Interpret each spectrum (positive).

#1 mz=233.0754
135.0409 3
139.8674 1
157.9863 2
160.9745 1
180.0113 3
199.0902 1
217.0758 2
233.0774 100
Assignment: Tentative composition C11H14NaO4+. Another ion of the same compound would help confirm this. Retention time: 47 s.

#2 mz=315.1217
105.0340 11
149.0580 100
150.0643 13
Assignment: Likely Diethylene glycol dibenzoate, O=C(OCCOCCOC(=O)c1ccccc1)c1ccccc1 (C18H18O5, [M+H]+). A better scan would help confirm this. Retention time: 50 s.
Structure candidates for C18H18O5 [M+H]+, most likely first: Diethylene glycol dibenzoate, O=C(OCCOCCOC(=O)c1ccccc1)c1ccccc1: 0.87; none of these: 0.13
Assigned peaks: m/z 105.0340 C7H5O+ benzoyl; m/z 149.0580 C9H9O2+

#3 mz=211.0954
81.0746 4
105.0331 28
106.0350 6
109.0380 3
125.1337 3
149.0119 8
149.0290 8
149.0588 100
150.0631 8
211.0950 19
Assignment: Likely 2-(2-Hydroxyethoxy)ethyl benzoate, O=C(OCCOCCO)c1ccccc1 (C11H14O4, [M+H]+). Class: Benzene and substituted derivatives. A better scan would help confirm this. Retention time: 50 s.
Structure candidates for C11H14O4 [M+H]+, most likely first: 2-(2-Hydroxyethoxy)ethyl benzoate, O=C(OCCOCCO)c1ccccc1: 0.77; none of these: 0.23
Assigned peaks: m/z 105.0331 C7H5O+ benzoyl; m/z 149.0588 C9H9O2+; m/z 211.0950 precursor

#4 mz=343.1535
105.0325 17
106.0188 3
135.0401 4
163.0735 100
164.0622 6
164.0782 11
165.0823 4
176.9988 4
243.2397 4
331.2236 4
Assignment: Ion formula C20H23O5+; adduct and structure open. A better scan would help confirm this. Much of the strong signal is not assigned to this ion. Retention time: 52 s.

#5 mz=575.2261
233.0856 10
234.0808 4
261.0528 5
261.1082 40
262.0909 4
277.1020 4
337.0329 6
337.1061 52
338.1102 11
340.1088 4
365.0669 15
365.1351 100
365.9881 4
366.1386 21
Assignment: Ion C31H36NaO9+, likely [M+Na]+ of C31H36O9; structure open. A better scan would help confirm this. Retention time: 53 s.
Assigned peaks: m/z 261.1082 C13H18NaO4+

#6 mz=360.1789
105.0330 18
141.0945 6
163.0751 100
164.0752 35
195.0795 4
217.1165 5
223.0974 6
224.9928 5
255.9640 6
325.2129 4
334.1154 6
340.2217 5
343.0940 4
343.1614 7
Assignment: Likely Di(propylene glycol) dibenzoate, CC(COCC(C)OC(=O)c1ccccc1)OC(=O)c1ccccc1 or a close isomer (C20H22O5, [M+NH4]+). A better scan would help confirm this. Retention time: 54 s.
Structure candidates for C20H22O5 [M+NH4]+, most likely first: Di(propylene glycol) dibenzoate, CC(COCC(C)OC(=O)c1ccccc1)OC(=O)c1ccccc1: 0.46; 2-(2-benzoyloxypropoxy)propyl benzoate, CC(COC(=O)c1ccccc1)OCC(C)OC(=O)c1ccccc1: 0.19; 2-(1-benzoyloxypropan-2-yloxy)propyl benzoate, CC(COC(=O)c1ccccc1)OC(C)COC(=O)c1ccccc1: 0.09; 3-(3-benzoyloxypropoxy)propyl benzoate, O=C(OCCCOCCCOC(=O)c1ccccc1)c1ccccc1: 0.08; none of these: 0.18
Assigned peaks: m/z 105.0330 C7H5O+; m/z 163.0751 C10H11O2+; m/z 223.0974 C12H15O4+

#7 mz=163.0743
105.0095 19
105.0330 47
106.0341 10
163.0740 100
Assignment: Tentative composition C10H11O2+. Retention time: 55 s.
Structure candidates for C10H10O2 [M+H]+, most likely first: Allyl benzoate, C=CCOC(=O)c1ccccc1: 0.25; Benzoylacetone, CC(=O)CC(=O)c1ccccc1: 0.06; cyclopropyl benzoate, O=C(OC1CC1)c1ccccc1: 0.04; none of these: 0.65
Assigned peaks: m/z 105.0330 C7H5O+; m/z 163.0740 precursor

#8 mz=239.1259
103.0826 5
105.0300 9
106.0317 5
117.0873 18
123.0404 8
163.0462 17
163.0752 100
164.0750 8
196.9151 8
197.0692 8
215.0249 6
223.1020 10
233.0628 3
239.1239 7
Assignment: Ion C13H19O4+, likely [M+H]+ of C13H18O4; structure open. Class: Benzene and substituted derivatives. A better scan would help confirm this. Retention time: 56 s.
Structure candidates for C13H18O4 [M+H]+, most likely first: 1-(2-hydroxypropoxy)propan-2-yl benzoate, CC(O)COCC(C)OC(=O)c1ccccc1: 0.30; 3-(3-hydroxypropoxy)propyl benzoate, O=C(OCCCOCCCO)c1ccccc1: 0.11; 2-(2-hydroxypropoxy)propyl benzoate, CC(O)COC(C)COC(=O)c1ccccc1: 0.05; 1-(1-hydroxypropan-2-yloxy)propan-2-yl benzoate, CC(CO)OCC(C)OC(=O)c1ccccc1: 0.05; 2-(1-hydroxypropan-2-yloxy)propyl benzoate, CC(CO)OC(C)COC(=O)c1ccccc1: 0.03; none of these: 0.46
Assigned peaks: m/z 163.0752 C10H11O2+

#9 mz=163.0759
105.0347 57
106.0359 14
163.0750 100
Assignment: Ion formula C10H11O2+; adduct and structure open. Retention time: 57 s.
Structure candidates, most likely first: Allyl benzoate, C=CCOC(=O)c1ccccc1 as [M+H]+: 0.38; Benzoylacetone, CC(=O)CC(=O)c1ccccc1 as [M+H]+: 0.11; 3-hydroxypropyl benzoate, O=C(OCCCO)c1ccccc1 as [M+H-H2O]+: 0.06; none of these: 0.45
Assigned peaks: m/z 105.0347 C7H5O+; m/z 163.0750 precursor

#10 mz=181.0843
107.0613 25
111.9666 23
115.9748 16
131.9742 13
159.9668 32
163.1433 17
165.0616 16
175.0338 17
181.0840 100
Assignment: Tentative composition C10H13O3+. A better scan would help confirm this. Much of the strong signal is not assigned to this ion. Retention time: 61 s.

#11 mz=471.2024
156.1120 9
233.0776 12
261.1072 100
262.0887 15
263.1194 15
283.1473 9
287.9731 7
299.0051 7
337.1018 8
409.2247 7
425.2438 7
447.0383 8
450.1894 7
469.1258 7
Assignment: Ion C24H32NaO8+, likely [M+Na]+ of C24H32O8; structure open. A better scan would help confirm this. Retention time: 63 s.
Assigned peaks: m/z 233.0776 C11H14NaO4+; m/z 261.1072 C13H18NaO4+; m/z 283.1473 C22H19+; m/z 337.1018 C18H18NaO5+

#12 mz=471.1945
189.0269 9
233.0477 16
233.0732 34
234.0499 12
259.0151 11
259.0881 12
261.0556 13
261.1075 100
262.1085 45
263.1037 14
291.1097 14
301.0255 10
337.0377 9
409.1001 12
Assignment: Ion C24H32NaO8+, likely [M+Na]+ of C24H32O8; structure open. A better scan would help confirm this. Retention time: 64 s.
Assigned peaks: m/z 261.0556 C8H14NaO8+; m/z 261.1075 C13H18NaO4+; m/z 263.1037 C16H16NaO2+; m/z 291.1097 C12H19O8+

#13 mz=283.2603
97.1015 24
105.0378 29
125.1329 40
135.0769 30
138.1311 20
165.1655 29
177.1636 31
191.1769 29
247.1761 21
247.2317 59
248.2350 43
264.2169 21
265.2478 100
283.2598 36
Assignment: Tentative composition C18H35O2+. A better scan would help confirm this. Much of the strong signal is not assigned to this ion. Retention time: 66 s.

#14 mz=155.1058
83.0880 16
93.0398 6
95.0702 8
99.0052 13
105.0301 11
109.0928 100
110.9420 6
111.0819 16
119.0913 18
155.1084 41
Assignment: Ion formula C9H15O2+; adduct and structure open. A better scan would help confirm this. Much of the strong signal is not assigned to this ion. Retention time: 66 s.

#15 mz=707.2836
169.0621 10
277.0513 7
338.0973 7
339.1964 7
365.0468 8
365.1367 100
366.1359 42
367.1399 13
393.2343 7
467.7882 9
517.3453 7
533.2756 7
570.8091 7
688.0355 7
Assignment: Likely Di(propylene glycol) dibenzoate, CC(COCC(C)OC(=O)c1ccccc1)OC(=O)c1ccccc1 or a close isomer (C20H22O5, [2M+Na]+). Class: Benzene and substituted derivatives. Another ion of the same compound would help confirm this. Retention time: 66 s.
Assigned peaks: m/z 169.0621 C10H10NaO+

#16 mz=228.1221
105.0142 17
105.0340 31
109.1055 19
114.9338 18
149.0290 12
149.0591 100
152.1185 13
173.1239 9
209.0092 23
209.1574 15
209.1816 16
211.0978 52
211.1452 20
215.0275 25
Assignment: Tentative composition C11H18NO4+. Retention time: 74 s.
Assigned peaks: m/z 105.0340 C7H5O+; m/z 149.0591 C9H9O2+; m/z 211.0978 C11H15O4+

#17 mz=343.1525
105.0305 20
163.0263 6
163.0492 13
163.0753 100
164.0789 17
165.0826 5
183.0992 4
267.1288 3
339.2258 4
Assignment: Likely Di(propylene glycol) dibenzoate, CC(COCC(C)OC(=O)c1ccccc1)OC(=O)c1ccccc1 (C20H22O5, [M+H]+). A better scan would help confirm this. Retention time: 82 s.
Structure candidates for C20H22O5 [M+H]+, most likely first: Di(propylene glycol) dibenzoate, CC(COCC(C)OC(=O)c1ccccc1)OC(=O)c1ccccc1: 0.76; 3-(3-benzoyloxypropoxy)propyl benzoate, O=C(OCCCOCCCOC(=O)c1ccccc1)c1ccccc1: 0.04; 2-(2-benzoyloxypropoxy)propyl benzoate, CC(COC(=O)c1ccccc1)OCC(C)OC(=O)c1ccccc1: 0.03; none of these: 0.17
Assigned peaks: m/z 163.0753 C10H11O2+

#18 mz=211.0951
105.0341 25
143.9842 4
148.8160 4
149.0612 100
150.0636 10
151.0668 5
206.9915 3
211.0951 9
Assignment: Likely 2-(2-Hydroxyethoxy)ethyl benzoate, O=C(OCCOCCO)c1ccccc1 (C11H14O4, [M+H]+). Class: Benzene and substituted derivatives. Retention time: 83 s.
Structure candidates for C11H14O4 [M+H]+, most likely first: 2-(2-Hydroxyethoxy)ethyl benzoate, O=C(OCCOCCO)c1ccccc1: 0.74; none of these: 0.26
Assigned peaks: m/z 105.0341 C7H5O+ benzoyl; m/z 149.0612 C9H9O2+; m/z 211.0951 precursor

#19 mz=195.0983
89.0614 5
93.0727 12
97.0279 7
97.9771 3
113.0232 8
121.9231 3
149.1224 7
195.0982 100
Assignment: Tentative composition C9H16NaO3+. A better scan would help confirm this. Retention time: 85 s.

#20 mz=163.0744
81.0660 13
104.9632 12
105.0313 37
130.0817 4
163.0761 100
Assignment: Ion formula C10H11O2+; adduct and structure open. A better scan would help confirm this. Retention time: 88 s.

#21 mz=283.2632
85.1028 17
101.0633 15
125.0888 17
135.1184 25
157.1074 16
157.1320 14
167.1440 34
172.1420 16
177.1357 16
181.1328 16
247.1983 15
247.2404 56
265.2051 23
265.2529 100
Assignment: Ion formula C18H35O2+; adduct and structure open. Retention time: 88 s.

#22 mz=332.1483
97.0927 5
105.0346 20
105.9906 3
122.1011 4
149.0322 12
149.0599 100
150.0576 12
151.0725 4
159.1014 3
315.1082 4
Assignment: Likely Diethylene glycol dibenzoate, O=C(OCCOCCOC(=O)c1ccccc1)c1ccccc1 (C18H18O5, [M+NH4]+). Retention time: 88 s.
Structure candidates for C18H18O5 [M+NH4]+, most likely first: Diethylene glycol dibenzoate, O=C(OCCOCCOC(=O)c1ccccc1)c1ccccc1: 0.83; none of these: 0.17
Assigned peaks: m/z 105.0346 C7H5O+ benzoyl; m/z 149.0599 C9H9O2+

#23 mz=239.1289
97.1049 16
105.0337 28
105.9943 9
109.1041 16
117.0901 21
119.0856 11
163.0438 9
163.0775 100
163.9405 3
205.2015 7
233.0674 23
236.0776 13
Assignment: Ion formula C13H19O4+; adduct and structure open. A better scan would help confirm this. Much of the strong signal is not assigned to this ion. Retention time: 89 s.

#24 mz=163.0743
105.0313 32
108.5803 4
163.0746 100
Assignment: Tentative composition C10H11O2+. A better scan would help confirm this. Retention time: 91 s.

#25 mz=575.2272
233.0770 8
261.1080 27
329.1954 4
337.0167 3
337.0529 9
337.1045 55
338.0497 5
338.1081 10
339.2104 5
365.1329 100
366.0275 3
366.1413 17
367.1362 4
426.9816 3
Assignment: Ion C31H36NaO9+, likely [M+Na]+ of C31H36O9; structure open. Retention time: 91 s.
Assigned peaks: m/z 233.0770 C11H14NaO4+; m/z 261.1080 C13H18NaO4+; m/z 365.1329 C20H22NaO5+

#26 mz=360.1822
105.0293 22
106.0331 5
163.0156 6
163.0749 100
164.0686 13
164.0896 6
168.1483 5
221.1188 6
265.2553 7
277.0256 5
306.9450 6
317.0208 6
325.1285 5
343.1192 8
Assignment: Ion formula C20H26NO5+; adduct and structure open. A better scan would help confirm this. Retention time: 92 s.
Assigned peaks: m/z 163.0749 C10H11O2+; m/z 221.1188 C13H17O3+

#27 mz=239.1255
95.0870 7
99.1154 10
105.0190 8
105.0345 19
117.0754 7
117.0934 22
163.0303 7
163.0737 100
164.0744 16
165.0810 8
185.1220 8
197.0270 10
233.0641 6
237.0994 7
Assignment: Ion C13H19O4+, likely [M+H]+ of C13H18O4; structure open. Class: Benzene and substituted derivatives. A better scan would help confirm this. Retention time: 92 s.
Structure candidates for C13H18O4 [M+H]+, most likely first: 1-(2-hydroxypropoxy)propan-2-yl benzoate, CC(O)COCC(C)OC(=O)c1ccccc1: 0.17; 1-(1-hydroxypropan-2-yloxy)propan-2-yl benzoate, CC(CO)OCC(C)OC(=O)c1ccccc1: 0.08; 2-(2-hydroxypropoxy)propyl benzoate, CC(O)COC(C)COC(=O)c1ccccc1: 0.08; 3-(3-hydroxypropoxy)propyl benzoate, O=C(OCCCOCCCO)c1ccccc1: 0.05; 2-(1-hydroxypropan-2-yloxy)propyl benzoate, CC(CO)OC(C)COC(=O)c1ccccc1: 0.04; none of these: 0.58
Assigned peaks: m/z 95.0870 C7H11+; m/z 99.1154 C7H15+; m/z 105.0190 C3H5O4+; m/z 105.0345 C7H5O+; m/z 163.0737 C10H11O2+

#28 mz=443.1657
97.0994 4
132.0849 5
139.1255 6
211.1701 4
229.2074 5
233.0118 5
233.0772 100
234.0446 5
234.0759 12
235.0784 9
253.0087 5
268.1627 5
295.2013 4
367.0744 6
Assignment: Tentative composition C22H28NaO8+. A better scan would help confirm this. Retention time: 96 s.
Assigned peaks: m/z 211.1701 C13H23O2+; m/z 233.0772 C11H14NaO4+; m/z 235.0784 C7H16NaO7+

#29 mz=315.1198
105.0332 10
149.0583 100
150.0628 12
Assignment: Likely Diethylene glycol dibenzoate, O=C(OCCOCCOC(=O)c1ccccc1)c1ccccc1 (C18H18O5, [M+H]+). A better scan would help confirm this. Retention time: 113 s.
Structure candidates for C18H18O5 [M+H]+, most likely first: Diethylene glycol dibenzoate, O=C(OCCOCCOC(=O)c1ccccc1)c1ccccc1: 0.81; none of these: 0.19
Assigned peaks: m/z 105.0332 C7H5O+ benzoyl; m/z 149.0583 C9H9O2+

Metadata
MS platform: maXis
Study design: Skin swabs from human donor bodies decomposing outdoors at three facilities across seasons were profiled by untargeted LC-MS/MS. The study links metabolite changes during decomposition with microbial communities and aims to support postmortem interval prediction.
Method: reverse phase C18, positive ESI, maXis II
Run type: blank
Project: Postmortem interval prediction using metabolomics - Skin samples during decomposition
